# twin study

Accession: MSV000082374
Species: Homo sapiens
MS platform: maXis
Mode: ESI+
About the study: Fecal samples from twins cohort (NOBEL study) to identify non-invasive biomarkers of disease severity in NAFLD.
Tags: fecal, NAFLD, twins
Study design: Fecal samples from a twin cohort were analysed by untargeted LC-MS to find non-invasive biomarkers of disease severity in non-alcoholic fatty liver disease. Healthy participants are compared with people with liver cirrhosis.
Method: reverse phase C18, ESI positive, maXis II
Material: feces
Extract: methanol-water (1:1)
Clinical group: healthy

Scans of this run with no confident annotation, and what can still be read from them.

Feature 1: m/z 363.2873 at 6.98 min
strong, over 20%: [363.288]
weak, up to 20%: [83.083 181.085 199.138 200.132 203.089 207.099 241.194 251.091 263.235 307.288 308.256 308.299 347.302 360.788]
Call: Tentative composition C21H40NaO3+. This ion alone may not settle the call.

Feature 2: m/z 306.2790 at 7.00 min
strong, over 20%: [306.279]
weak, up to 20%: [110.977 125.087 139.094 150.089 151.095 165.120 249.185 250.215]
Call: Tentative composition C20H36NO+. This ion alone may not settle the call.

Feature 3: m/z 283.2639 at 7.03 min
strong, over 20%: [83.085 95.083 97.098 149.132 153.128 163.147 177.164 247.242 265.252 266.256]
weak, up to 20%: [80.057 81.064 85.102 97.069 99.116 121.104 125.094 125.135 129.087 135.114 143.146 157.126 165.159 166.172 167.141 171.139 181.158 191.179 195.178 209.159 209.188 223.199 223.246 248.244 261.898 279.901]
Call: The ion is C18H35O2+. This scan alone may not settle the call. Much of the strong signal is not assigned to this ion.
